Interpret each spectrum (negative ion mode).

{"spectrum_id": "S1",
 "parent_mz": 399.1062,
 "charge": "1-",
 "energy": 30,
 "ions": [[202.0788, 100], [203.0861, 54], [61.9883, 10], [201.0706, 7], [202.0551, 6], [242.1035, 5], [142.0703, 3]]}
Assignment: Candidate ion formulas, none certain: C13H23N2O10S- (95% of fragment height). Elutes at 3.9 min.

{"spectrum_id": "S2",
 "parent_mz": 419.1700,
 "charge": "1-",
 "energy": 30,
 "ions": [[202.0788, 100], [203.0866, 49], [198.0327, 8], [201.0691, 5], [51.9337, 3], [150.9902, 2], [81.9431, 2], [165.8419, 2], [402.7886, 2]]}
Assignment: Reads as copper adduct ion (CuC16H36O8-). (p = 0.50) The spectrum may be mixed. Elutes at 3.9 min.

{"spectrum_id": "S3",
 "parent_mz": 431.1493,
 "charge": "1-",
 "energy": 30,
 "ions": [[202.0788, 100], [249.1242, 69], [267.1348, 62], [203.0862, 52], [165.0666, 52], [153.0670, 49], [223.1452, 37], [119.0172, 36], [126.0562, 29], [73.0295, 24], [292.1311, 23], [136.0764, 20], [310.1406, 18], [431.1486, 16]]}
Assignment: Candidate ion formulas, none certain: C18H27N2O8S- (96% of fragment height). The first would be C18H28N2O8S as [M-H]-. Under C18H27N2O8S-: main product ions: 267.1348 C13H19N2O4-, 249.1242 C13H17N2O3-, 223.1452 C12H19N2O2-, 165.0666 C8H9N2O2-, 153.0670 C7H9N2O2-, 136.0764 C8H10NO-, 126.0562 C6H8NO2-, 119.0172 C4H7O2S-, 73.0295 C3H5O2-. Elutes at 3.9 min.

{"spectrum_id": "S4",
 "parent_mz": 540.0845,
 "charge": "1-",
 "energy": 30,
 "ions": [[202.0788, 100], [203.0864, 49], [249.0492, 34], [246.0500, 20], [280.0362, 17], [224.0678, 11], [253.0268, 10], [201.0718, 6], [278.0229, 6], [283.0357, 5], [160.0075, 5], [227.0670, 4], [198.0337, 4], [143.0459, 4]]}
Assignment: C18H23N5NaO9S2-; most likely C18H25N5O9S2 as [M+Na-2H]-. No structure assigned. Another ion of the same compound would help confirm this. (p = 0.73). Elutes at 3.8 min.
Peak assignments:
  246.0500 C9H9N3NaO4-
  227.0670 C9H11N2O5-
  224.0678 C9H10N3O4-
  198.0337 C7H8N3O2S-
  160.0075 C5H6NO3S-

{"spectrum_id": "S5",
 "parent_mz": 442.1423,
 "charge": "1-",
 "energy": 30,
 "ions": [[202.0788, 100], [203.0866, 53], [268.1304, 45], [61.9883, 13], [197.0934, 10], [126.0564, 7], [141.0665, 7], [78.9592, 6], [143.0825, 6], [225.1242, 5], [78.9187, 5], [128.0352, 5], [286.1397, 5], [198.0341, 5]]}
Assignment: No annotation. Elutes at 3.8 min.

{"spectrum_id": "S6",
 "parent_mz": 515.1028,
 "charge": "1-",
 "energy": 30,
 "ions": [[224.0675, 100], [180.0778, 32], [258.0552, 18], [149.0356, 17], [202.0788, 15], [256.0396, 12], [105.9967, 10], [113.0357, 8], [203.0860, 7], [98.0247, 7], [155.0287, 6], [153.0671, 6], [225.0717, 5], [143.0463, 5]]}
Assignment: C18H23N6O8S2-; most likely C18H24N6O8S2 as [M-H]-. No structure assigned. (p = 0.78). Elutes at 3.9 min.
Possible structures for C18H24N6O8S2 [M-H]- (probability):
  N#CCCC(=O)NC(CSSCC(NC(=O)CCC#N)C(=O)NCC(=O)O)C(=O)NCC(=O)O (in silico) (13%)
  not listed (87%)
Peak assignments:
  224.0675 C9H10N3O4-
  180.0778 C8H10N3O2-
  155.0287 C6H7N2OS-
  153.0671 C7H9N2O2-
  149.0356 C7H5N2O2-
  143.0463 C5H7N2O3-
  113.0357 C4H5N2O2-
  105.9967 C2H4NO2S-
  98.0247 C4H4NO2-

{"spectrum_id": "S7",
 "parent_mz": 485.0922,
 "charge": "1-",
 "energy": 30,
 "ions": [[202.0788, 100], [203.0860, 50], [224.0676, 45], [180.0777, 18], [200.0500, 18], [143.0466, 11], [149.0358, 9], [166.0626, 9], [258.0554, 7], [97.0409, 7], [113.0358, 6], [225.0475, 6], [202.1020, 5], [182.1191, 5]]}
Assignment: Candidate ion formulas, none certain: C25H17N4O5S- (93% of fragment height). Elutes at 3.9 min.

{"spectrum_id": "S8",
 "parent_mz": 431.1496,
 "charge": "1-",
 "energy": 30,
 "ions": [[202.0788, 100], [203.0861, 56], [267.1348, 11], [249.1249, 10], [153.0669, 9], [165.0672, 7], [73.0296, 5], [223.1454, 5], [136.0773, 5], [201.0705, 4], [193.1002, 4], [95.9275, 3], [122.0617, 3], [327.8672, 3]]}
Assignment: Candidate ion formulas, none certain: C18H27N2O8S- (86% of fragment height). Elutes at 3.8 min.

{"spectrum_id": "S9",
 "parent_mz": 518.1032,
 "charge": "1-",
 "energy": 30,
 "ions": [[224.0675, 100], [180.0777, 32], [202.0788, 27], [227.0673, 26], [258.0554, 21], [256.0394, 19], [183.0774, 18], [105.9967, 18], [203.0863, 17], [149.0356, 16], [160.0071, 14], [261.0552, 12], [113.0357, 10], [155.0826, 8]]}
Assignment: C18H24N5O9S2-; most likely C18H25N5O9S2 as [M-H]-. No structure assigned. (p = 0.77). Elutes at 3.8 min.
Possible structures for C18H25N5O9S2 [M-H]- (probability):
  N#CCCC(=O)NC(CSSCC(NC(=O)CCC=O)C(=O)NCC(=O)O)C(=O)NCC(=O)O (in silico) (13%)
  not listed (87%)
Peak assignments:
  224.0675 C9H10N3O4-
  183.0774 C8H11N2O3-
  180.0777 C8H10N3O2-
  160.0071 C5H6NO3S-
  155.0826 C7H11N2O2-
  149.0356 C7H5N2O2-
  113.0357 C4H5N2O2-
  105.9967 C2H4NO2S-

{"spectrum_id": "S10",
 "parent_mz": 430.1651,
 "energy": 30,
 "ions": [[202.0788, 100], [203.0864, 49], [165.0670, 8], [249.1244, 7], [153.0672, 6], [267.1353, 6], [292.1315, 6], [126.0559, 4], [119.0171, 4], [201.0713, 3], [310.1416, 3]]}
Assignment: Candidate ion formulas, none certain: C18H28N3O7S- (100% of fragment height). Elutes at 3.9 min.

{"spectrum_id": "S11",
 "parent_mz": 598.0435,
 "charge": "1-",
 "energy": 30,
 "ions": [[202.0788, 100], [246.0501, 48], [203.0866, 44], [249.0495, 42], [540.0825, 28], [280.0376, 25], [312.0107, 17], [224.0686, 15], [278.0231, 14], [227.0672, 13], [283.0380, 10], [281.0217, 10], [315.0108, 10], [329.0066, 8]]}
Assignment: Unassigned. Elutes at 3.8 min.

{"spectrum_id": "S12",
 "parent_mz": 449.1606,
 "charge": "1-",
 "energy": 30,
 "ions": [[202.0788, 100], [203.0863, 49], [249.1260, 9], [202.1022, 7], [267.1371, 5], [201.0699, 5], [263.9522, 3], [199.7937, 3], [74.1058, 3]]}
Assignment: No confident match or formula. Elutes at 3.8 min.

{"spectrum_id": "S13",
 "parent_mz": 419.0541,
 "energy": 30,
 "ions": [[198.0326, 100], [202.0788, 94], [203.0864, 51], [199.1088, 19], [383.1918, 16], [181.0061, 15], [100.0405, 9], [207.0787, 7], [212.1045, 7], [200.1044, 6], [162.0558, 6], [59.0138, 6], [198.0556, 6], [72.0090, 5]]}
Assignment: Not annotated. The spectrum may be mixed. Elutes at 3.8 min.

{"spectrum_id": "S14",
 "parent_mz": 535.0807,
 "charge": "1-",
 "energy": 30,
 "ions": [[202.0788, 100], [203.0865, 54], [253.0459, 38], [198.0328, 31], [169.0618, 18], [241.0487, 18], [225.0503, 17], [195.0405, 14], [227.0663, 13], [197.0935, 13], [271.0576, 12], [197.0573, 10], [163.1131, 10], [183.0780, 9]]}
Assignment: Unknown. Elutes at 3.8 min.

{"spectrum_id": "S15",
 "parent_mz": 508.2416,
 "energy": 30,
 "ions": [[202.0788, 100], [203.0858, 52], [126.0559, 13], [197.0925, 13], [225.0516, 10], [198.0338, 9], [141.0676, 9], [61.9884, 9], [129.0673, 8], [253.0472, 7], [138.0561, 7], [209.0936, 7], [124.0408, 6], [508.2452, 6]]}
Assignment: No annotation. Elutes at 3.9 min.

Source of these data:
MS platform: Thermo Orbitrap Exploris 120
Preparation in this study: Cells scraped in cold 80% methanol, sonicated, dried under nitrogen, reconstituted; HILIC (BEH Amide) negative-mode Orbitrap Exploris 120, m/z 70-1050, MS2 HCD; pooled QC injected every 10 runs.
Run type: pooled QC
This injection: chromatography: HILIC; ACQUITY UPLC BEH Amide (150 x 2.1 mm, 1.7 μm); material: Tumor cells
Project: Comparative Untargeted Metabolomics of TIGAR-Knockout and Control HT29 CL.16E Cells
